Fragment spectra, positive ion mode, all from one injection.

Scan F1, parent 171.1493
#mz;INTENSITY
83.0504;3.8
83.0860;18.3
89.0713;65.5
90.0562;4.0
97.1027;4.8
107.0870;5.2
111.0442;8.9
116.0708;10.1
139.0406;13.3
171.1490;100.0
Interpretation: Ion C9H19N2O+, likely [M+H]+ of C9H18N2O; structure open. (p = 0.89). Eluted at 3 s.
Annotated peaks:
- 171.1490: C9H19N2O+ precursor
- 89.0713: C3H9N2O+ (C6H10 lost)
- 83.0860: C6H11+ (C3H8N2O lost)
Possible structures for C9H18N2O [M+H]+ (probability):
- 3-Cyclohexyl-1,1-dimethylurea, CN(C)C(=O)NC1CCCCC1: 0.25
- 1-Cyclohexyl-3-ethylurea, CCNC(=O)NC1CCCCC1: 0.05
- not listed: 0.70

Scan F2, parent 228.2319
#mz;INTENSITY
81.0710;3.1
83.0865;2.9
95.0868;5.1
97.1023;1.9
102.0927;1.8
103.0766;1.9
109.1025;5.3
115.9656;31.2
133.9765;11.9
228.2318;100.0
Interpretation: The ion is C14H30NO+. A better scan would help confirm this. Eluted at 3 s.

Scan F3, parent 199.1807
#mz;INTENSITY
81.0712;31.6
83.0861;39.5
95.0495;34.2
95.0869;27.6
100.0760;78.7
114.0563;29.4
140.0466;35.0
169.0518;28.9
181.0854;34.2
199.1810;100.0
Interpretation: Best ion formula, uncertain: C11H23N2O+. A better scan would help confirm this. Eluted at 4 s.

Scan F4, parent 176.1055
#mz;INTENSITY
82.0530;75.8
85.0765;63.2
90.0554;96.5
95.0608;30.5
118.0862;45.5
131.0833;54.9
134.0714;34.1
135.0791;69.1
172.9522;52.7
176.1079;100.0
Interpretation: Neutral losses: CH3NO to 131.0833. Low-mass fragments fit 134.0714 C7H8N3+. Formula: undetermined. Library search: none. Eluted at 5 s.

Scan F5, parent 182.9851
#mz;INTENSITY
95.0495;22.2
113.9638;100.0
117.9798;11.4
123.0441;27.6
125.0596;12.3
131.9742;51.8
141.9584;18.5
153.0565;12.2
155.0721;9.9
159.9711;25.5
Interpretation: Likely iron adduct ion: FeC5H7N2O2+. (p = 0.78). Eluted at 6 s.

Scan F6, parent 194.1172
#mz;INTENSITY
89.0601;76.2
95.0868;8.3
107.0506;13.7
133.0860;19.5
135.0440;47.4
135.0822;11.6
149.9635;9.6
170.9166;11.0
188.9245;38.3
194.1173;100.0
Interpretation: The ion is C11H16NO2+. A better scan would help confirm this. (p = 0.97). Eluted at 7 s.
Annotated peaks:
- 194.1173: C11H16NO2+ precursor
- 135.0440: C8H7O2+ (C3H9N lost)

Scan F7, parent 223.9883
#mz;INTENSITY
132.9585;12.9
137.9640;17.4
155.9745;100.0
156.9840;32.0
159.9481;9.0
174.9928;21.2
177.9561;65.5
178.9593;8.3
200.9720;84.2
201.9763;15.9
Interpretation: Reads as inorganic or metal-containing ion. (p = 0.80). Eluted at 8 s.

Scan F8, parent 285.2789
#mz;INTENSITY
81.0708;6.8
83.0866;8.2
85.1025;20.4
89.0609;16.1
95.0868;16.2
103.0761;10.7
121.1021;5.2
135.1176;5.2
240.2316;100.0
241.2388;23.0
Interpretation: The ion is C18H37O2+. Some main peaks are unassigned, so the spectrum may be mixed. Eluted at 9 s.

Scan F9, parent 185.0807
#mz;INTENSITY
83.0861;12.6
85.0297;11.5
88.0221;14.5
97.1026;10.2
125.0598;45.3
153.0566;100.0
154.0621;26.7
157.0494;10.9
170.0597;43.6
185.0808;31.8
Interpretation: Ion C9H13O4+, likely [M+H]+ of C9H12O4; structure open. Some main peaks are unassigned, so the spectrum may be mixed. Eluted at 10 s.

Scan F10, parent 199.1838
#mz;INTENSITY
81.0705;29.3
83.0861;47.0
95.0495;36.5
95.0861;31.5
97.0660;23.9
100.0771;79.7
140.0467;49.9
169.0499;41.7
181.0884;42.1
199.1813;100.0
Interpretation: Formula: undetermined. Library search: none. Eluted at 10 s.

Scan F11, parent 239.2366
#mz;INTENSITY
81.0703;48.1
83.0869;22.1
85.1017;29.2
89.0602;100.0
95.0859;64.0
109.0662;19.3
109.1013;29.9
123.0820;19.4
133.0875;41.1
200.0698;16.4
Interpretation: The ion is C16H31O+. A better scan would help confirm this. Eluted at 11 s.

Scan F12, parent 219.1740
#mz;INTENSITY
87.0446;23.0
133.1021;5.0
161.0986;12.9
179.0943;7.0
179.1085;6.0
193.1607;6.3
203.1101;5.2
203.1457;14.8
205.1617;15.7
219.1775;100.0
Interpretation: Formula: undetermined. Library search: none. Eluted at 11 s.

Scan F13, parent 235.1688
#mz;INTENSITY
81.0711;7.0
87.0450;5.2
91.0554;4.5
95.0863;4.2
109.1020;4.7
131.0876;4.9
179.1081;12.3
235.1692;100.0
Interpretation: Ion C15H23O2+, likely [M+H]+ of C15H22O2; structure open. Eluted at 12 s.

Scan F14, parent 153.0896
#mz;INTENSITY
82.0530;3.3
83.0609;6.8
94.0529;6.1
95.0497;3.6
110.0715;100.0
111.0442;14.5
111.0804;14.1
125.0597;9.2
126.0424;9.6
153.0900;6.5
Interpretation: Ion C9H13O2+, likely [M+H]+ of C9H12O2; structure open. Eluted at 15 s.

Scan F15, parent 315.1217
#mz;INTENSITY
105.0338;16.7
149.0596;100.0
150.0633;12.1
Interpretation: Likely Diethylene glycol dibenzoate, O=C(OCCOCCOC(=O)c1ccccc1)c1ccccc1 or a close isomer (C18H18O5, [M+H]+). (p = 0.89). Eluted at 16 s.
Annotated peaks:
- 149.0596: C9H9O2+
- 105.0338: C7H5O+
Possible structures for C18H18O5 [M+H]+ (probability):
- Diethylene glycol dibenzoate, O=C(OCCOCCOC(=O)c1ccccc1)c1ccccc1: 0.42
- not listed: 0.58

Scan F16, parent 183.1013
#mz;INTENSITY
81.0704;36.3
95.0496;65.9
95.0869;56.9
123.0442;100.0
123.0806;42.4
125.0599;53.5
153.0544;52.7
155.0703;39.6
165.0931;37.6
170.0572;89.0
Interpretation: Best ion formula, uncertain: C10H15O3+. The call may need more than this one scan. Eluted at 23 s.

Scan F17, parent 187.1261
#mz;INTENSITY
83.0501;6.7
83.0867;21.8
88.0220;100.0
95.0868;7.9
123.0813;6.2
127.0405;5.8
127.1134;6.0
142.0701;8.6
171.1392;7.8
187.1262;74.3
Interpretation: Likely 3-cyclohexyl-1,1-dimethylthiourea, CN(C)C(=S)NC1CCCCC1 (C9H18N2S, [M+H]+). A better scan would help confirm this. (p = 0.71). Eluted at 24 s.
Annotated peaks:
- 187.1262: C9H19N2S+ precursor
- 88.0220: C3H6NS+ (C6H13N lost)
Possible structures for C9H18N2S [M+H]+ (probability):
- 3-cyclohexyl-1,1-dimethylthiourea, CN(C)C(=S)NC1CCCCC1: 0.71
- not listed: 0.29

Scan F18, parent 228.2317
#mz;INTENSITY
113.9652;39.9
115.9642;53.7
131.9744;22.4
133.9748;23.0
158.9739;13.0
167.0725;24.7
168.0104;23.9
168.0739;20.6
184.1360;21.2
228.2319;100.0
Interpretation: Reads as inorganic or metal-containing ion. A better scan would help confirm this. (p = 0.78). Eluted at 31 s.

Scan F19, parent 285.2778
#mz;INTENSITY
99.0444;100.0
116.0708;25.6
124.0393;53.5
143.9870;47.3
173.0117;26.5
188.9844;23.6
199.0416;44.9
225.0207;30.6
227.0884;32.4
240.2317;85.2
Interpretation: Best ion formula, uncertain: C18H37O2+. A better scan would help confirm this. Some main peaks are unassigned, so the spectrum may be mixed. Eluted at 31 s.

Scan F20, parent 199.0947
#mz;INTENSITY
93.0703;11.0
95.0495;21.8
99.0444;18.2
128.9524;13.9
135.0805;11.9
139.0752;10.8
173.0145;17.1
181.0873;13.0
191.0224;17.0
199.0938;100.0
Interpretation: Low-mass fragments fit 135.0805 C9H11O+. Formula: undetermined. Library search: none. Eluted at 32 s.

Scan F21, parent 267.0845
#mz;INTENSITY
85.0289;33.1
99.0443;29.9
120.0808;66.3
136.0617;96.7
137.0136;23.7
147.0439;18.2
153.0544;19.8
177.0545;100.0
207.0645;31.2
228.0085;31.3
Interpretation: Neutral losses: C2H4O2 to 207.0645. Low-mass fragments fit 153.0544 C8H9O3+, 136.0617 C5H6N5+, 120.0808 C8H10N+, 99.0443 C5H7O2+, 85.0289 C4H5O2+. Commonly read as 136.0617 (protonated adenine), 120.0808 (phenylalanine immonium), though other structures fit. Formula: undetermined. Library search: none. Eluted at 32 s.

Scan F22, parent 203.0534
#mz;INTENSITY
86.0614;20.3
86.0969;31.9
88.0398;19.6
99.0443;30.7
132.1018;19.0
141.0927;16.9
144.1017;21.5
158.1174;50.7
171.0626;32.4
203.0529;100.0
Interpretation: Best ion formula, uncertain: C7H8N4NaO2+. Another ion of the same compound would help confirm this. Eluted at 32 s.

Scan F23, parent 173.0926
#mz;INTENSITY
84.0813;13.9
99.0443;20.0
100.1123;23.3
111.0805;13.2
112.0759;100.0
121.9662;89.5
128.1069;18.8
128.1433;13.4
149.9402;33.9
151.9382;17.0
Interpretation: Ion C7H13N2O3+, likely [M+H]+ of C7H12N2O3; structure open. Eluted at 32 s.

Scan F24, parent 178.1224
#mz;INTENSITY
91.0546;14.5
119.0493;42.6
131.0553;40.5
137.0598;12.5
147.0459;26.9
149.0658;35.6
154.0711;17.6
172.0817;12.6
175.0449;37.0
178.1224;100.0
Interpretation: The ion is C11H16NO+. A better scan would help confirm this. Some main peaks are unassigned, so the spectrum may be mixed. Eluted at 33 s.

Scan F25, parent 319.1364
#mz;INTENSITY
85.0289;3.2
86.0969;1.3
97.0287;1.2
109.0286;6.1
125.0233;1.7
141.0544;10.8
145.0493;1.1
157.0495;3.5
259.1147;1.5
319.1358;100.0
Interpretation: Neutral losses: C2H4O2 to 259.1147. Low-mass fragments fit 141.0544 C7H9O3+, 125.0233 C6H5O3+, 109.0286 C6H5O2+, 97.0287 C5H5O2+, 86.0969 C5H12N+, 85.0289 C4H5O2+. Formula: undetermined. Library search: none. Eluted at 33 s.

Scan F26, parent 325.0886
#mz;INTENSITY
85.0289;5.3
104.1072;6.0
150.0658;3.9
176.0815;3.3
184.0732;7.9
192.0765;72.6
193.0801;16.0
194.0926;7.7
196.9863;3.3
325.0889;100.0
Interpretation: Best ion formula, uncertain: C13H18NaO8+. (p = 0.85). Eluted at 33 s.
Annotated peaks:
- 325.0889: C13H18NaO8+ precursor
- 184.0732: C9H12O4+•
- 85.0289: C4H5O2+

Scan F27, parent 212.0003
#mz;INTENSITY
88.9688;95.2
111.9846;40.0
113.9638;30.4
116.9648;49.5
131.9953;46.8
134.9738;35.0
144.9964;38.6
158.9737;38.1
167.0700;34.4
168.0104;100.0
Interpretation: Likely iron adduct ion: FeC7H10NO3+. (p = 0.93). Eluted at 34 s.

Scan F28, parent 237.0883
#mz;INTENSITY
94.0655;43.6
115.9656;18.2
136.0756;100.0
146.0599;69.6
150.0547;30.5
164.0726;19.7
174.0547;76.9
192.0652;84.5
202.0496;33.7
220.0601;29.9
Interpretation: Likely calcium adduct ion: CaC7H19NO5+. (p = 0.56). Eluted at 34 s.

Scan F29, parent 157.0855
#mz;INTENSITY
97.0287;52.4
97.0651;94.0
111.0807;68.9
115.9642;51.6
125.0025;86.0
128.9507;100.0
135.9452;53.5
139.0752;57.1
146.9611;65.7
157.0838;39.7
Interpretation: Ion C8H13O3+, likely [M+H]+ of C8H12O3; structure open. Some main peaks are unassigned, so the spectrum may be mixed. Eluted at 34 s.

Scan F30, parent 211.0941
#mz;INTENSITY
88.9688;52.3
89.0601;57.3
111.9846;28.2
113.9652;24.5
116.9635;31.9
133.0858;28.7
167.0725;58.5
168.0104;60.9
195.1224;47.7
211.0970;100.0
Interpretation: Low-mass fragments fit 133.0858 C6H13O3+, 89.0601 C4H9O2+. Commonly read as 133.0858 (polyethylene glycol unit), 89.0601 (polyethylene glycol unit), though other structures fit. Formula: undetermined. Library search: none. Eluted at 35 s.

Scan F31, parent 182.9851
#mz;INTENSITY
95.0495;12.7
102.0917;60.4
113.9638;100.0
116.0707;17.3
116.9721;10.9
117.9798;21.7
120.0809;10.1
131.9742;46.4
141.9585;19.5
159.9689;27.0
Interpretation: Likely iron adduct ion: FeC5H7N2O2+. (p = 0.70). Eluted at 36 s.

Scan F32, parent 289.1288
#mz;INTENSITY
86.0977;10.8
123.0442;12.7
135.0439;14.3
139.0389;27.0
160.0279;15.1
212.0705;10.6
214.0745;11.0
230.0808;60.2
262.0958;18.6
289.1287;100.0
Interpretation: Ion C14H17N4O3+, likely [M+H]+ of C14H16N4O3; structure open. A better scan would help confirm this. (p = 0.71). Eluted at 36 s.
Annotated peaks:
- 289.1287: C14H17N4O3+ precursor
- 230.0808: C13H12NO3+ (CH5N3 lost)
- 212.0705: C13H10NO2+ (CH7N3O lost)
- 139.0389: C7H7O3+
- 135.0439: C8H7O2+
- 123.0442: C7H7O2+

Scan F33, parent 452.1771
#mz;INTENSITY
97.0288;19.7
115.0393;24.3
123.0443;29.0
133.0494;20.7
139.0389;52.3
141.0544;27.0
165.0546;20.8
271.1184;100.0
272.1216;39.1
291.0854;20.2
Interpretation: [M+NH4]+ of C18H26O12; a weak lead is COc1cc(OC2OC(COC3OCC(O)(CO)C3O)C(O)C(O)C2O)ccc1O or something close to it. (p = 0.51). Eluted at 36 s.
Annotated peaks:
- 291.0854: C15H15O6+
- 271.1184: C13H19O6+
- 165.0546: C9H9O3+
- 141.0544: C7H9O3+
- 139.0389: C7H7O3+
- 133.0494: C5H9O4+
- 123.0443: C7H7O2+
- 115.0393: C5H7O3+
- 97.0288: C5H5O2+

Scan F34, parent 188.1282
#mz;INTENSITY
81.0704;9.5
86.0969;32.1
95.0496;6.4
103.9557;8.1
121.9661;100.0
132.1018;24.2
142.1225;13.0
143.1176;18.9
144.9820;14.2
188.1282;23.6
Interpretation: The ion is C9H18NO3+. A better scan would help confirm this. Some main peaks are unassigned, so the spectrum may be mixed. Eluted at 40 s.

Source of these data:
Source given for the study: environmental samples
MS platform: Q Exactive
Setting: roommates apartment
Extract: 50% ethanol swab
Material: surface swab
Study: MS Human Habitat Group 4
MassIVE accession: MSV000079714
